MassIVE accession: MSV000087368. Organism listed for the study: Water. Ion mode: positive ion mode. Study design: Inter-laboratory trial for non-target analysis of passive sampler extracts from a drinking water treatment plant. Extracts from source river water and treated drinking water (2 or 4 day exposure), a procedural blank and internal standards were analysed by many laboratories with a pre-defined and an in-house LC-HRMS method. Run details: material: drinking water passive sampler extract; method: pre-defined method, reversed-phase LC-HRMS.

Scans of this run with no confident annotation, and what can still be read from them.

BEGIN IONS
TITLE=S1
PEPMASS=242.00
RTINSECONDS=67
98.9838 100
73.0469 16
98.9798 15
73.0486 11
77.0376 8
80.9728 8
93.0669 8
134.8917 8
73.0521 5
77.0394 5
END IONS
Reads as inorganic or metal-containing ion. A better scan would help confirm this. Confidence 0.78.

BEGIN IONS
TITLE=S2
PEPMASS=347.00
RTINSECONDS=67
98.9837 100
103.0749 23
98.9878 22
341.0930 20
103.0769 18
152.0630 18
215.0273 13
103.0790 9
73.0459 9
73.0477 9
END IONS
Reads as inorganic or metal-containing ion. A better scan would help confirm this. Confidence 0.78.

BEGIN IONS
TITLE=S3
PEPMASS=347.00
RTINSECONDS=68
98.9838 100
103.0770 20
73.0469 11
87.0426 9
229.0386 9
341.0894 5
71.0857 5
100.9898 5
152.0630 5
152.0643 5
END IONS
Reads as inorganic or metal-containing ion. A better scan would help confirm this. Confidence 0.78.

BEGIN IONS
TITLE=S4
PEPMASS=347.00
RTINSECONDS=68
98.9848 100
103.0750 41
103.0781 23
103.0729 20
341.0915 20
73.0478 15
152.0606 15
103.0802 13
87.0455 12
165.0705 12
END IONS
Reads as inorganic or metal-containing ion. A better scan would help confirm this. Confidence 0.78.

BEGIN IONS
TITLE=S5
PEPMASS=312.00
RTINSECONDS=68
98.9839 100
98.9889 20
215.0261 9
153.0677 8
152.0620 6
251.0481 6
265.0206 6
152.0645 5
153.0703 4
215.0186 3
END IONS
Reads as inorganic or metal-containing ion. A better scan would help confirm this. Confidence 0.78.

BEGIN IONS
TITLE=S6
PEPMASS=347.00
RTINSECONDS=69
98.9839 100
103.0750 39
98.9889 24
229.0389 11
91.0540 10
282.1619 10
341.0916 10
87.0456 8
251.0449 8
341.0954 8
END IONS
Reads as inorganic or metal-containing ion. A better scan would help confirm this. Confidence 0.78.

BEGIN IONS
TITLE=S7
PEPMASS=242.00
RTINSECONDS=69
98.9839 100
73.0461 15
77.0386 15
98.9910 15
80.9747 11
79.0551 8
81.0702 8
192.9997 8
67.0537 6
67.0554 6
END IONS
Reads as inorganic or metal-containing ion. A better scan would help confirm this. Confidence 0.78.

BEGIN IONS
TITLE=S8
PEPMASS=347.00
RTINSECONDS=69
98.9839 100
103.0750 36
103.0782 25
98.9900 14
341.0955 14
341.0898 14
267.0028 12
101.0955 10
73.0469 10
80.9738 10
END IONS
Reads as inorganic or metal-containing ion. A better scan would help confirm this. Confidence 0.78.

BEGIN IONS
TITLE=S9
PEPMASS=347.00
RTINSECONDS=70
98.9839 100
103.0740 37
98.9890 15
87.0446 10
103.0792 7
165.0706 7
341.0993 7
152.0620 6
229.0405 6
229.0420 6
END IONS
Reads as inorganic or metal-containing ion. A better scan would help confirm this. Confidence 0.78.

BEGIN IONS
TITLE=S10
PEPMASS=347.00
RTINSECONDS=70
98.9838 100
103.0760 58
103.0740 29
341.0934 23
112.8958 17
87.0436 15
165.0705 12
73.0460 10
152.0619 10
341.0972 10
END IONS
Reads as inorganic or metal-containing ion. A better scan would help confirm this. Confidence 0.78.

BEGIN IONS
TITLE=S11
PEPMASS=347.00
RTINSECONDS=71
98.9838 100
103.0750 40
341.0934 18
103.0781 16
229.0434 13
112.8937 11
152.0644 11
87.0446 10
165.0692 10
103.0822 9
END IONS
Reads as inorganic or metal-containing ion. A better scan would help confirm this. Confidence 0.78.

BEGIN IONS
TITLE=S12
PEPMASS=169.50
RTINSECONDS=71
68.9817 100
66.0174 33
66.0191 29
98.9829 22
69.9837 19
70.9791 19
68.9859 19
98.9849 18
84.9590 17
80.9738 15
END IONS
Reads as inorganic or metal-containing ion. Confidence 0.80.

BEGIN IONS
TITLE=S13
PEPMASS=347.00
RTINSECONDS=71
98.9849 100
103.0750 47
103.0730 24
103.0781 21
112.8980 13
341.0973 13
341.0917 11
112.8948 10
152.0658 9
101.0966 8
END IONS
Reads as inorganic or metal-containing ion. A better scan would help confirm this. Confidence 0.78.

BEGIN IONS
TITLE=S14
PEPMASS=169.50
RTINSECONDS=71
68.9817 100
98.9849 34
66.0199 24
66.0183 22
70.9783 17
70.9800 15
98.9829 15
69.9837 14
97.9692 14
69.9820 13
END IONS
Reads as inorganic or metal-containing ion. Confidence 0.80.

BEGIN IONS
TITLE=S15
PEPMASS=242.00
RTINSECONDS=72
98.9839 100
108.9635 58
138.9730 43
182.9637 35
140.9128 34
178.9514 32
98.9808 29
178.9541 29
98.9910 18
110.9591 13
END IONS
Reads as inorganic or metal-containing ion. Confidence 0.80.
